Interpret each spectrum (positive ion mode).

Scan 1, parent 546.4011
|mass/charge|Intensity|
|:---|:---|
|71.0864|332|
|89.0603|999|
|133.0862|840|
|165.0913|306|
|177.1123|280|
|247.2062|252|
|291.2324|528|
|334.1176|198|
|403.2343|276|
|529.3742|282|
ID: [M+NH4]+ of C29H52O8; a weak lead is CCCCCCCCCc1ccc(OCCOCCOCCOCCOCCOCCOCCO)cc1 or something close to it. Eluted at 428 s.
Ranked candidates for C29H52O8 [M+NH4]+: CCCCCCCCCc1ccc(OCCOCCOCCOCCOCCOCCOCCO)cc1: 0.22; CCCCCCC(C)(C)c1ccc(OCCOCCOCCOCCOCCOCCOCCO)cc1: 0.18; none of these: 0.60
Peaks: 71.0864: C5H11+; 165.0913: C10H13O2+; 247.2062: C17H27O+; 291.2324: C19H31O2+; 403.2343: C20H35O8+; 529.3742: C29H53O8+ (loss of NH3)

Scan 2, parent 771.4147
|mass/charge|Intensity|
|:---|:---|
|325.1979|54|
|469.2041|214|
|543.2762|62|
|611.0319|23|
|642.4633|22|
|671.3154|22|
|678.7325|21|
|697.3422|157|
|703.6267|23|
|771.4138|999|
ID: C37H64NaO15+; most likely C37H64O15 as [M+Na]+. No structure assigned. This scan alone may not settle the call. Eluted at 429 s.
Peaks: 325.1979: C16H30NaO5+; 469.2041: C21H34NaO10+; 543.2762: C25H44NaO11+; 697.3422: C33H54NaO14+ (loss of C4H10O); 771.4138: precursor

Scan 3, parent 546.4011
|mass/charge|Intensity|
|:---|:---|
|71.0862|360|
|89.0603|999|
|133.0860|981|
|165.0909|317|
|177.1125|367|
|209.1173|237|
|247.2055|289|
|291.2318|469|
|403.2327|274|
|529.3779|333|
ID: [M+NH4]+ of C29H52O8; a weak lead is CCCCCCCCCc1ccc(OCCOCCOCCOCCOCCOCCOCCO)cc1 or something close to it. Eluted at 429 s.
Ranked candidates for C29H52O8 [M+NH4]+: CCCCCCCCCc1ccc(OCCOCCOCCOCCOCCOCCOCCO)cc1: 0.21; CCCCCCC(C)(C)c1ccc(OCCOCCOCCOCCOCCOCCOCCO)cc1: 0.18; none of these: 0.61
Peaks: 71.0862: C5H11+; 165.0909: C10H13O2+; 209.1173: C12H17O3+; 247.2055: C17H27O+; 291.2318: C19H31O2+; 403.2327: C20H35O8+

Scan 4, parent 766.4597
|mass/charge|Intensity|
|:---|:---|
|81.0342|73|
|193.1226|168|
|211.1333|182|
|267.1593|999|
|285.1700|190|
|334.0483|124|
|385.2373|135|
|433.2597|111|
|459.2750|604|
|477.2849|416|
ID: C37H68NO15+; most likely C37H64O15 as [M+NH4]+. No structure assigned. Another ion of the same compound would help confirm this. Eluted at 430 s.
Peaks: 81.0342: C5H5O+; 193.1226: C12H17O2+; 211.1333: C12H19O3+; 267.1593: C15H23O4+; 285.1700: C15H25O5+; 334.0483: C19H10O6+•; 385.2373: C24H33O4+

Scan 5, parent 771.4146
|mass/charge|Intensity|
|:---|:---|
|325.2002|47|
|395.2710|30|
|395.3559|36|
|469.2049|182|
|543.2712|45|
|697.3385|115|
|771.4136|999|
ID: C37H64NaO15+; most likely C37H64O15 as [M+Na]+. No structure assigned. This scan alone may not settle the call. Eluted at 430 s.
Peaks: 697.3385: C33H54NaO14+ (loss of C4H10O); 771.4136: precursor

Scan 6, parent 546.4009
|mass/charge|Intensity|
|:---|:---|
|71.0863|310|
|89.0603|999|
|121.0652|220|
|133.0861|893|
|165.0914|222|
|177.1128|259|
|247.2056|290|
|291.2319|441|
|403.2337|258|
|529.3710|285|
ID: [M+NH4]+ of C29H52O8; a weak lead is CCCCCCCCCc1ccc(OCCOCCOCCOCCOCCOCCOCCO)cc1 or something close to it. Eluted at 430 s.
Ranked candidates for C29H52O8 [M+NH4]+: CCCCCCCCCc1ccc(OCCOCCOCCOCCOCCOCCOCCO)cc1: 0.22; CCCCCCC(C)(C)c1ccc(OCCOCCOCCOCCOCCOCCOCCO)cc1: 0.18; none of these: 0.60
Peaks: 71.0863: C5H11+; 121.0652: C8H9O+; 165.0914: C10H13O2+; 247.2056: C17H27O+; 291.2319: C19H31O2+; 403.2337: C20H35O8+

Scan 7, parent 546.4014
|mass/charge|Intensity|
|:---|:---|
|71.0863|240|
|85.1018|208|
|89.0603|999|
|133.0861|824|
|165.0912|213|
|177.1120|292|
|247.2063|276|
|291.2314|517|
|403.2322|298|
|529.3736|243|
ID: [M+NH4]+ of C29H52O8; a weak lead is CCCCCCCCCc1ccc(OCCOCCOCCOCCOCCOCCOCCO)cc1 or something close to it. Likely class: Benzene and substituted derivatives. Eluted at 431 s.
Ranked candidates for C29H52O8 [M+NH4]+: CCCCCCCCCc1ccc(OCCOCCOCCOCCOCCOCCOCCO)cc1: 0.21; CCCCCCC(C)(C)c1ccc(OCCOCCOCCOCCOCCOCCOCCO)cc1: 0.18; none of these: 0.61
Peaks: 71.0863: C5H11+; 85.1018: C6H13+; 165.0912: C10H13O2+; 247.2063: C17H27O+; 291.2314: C19H31O2+; 403.2322: C20H35O8+; 529.3736: C29H53O8+ (loss of NH3)

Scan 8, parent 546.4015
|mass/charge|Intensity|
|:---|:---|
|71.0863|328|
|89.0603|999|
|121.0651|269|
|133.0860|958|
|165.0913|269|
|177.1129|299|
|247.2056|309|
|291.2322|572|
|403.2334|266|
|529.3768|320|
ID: [M+NH4]+ of C29H52O8; a weak lead is CCCCCCCCCc1ccc(OCCOCCOCCOCCOCCOCCOCCO)cc1 or something close to it. Likely class: Benzene and substituted derivatives. Eluted at 432 s.
Ranked candidates for C29H52O8 [M+NH4]+: CCCCCCCCCc1ccc(OCCOCCOCCOCCOCCOCCOCCO)cc1: 0.21; CCCCCCC(C)(C)c1ccc(OCCOCCOCCOCCOCCOCCOCCO)cc1: 0.18; none of these: 0.61
Peaks: 71.0863: C5H11+; 121.0651: C8H9O+; 165.0913: C10H13O2+; 247.2056: C17H27O+; 291.2322: C19H31O2+; 403.2334: C20H35O8+; 529.3768: C29H53O8+ (loss of NH3)

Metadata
Organism or sample type: Geranium maculatum
Mass spectrometer: Orbitrap Fusion
This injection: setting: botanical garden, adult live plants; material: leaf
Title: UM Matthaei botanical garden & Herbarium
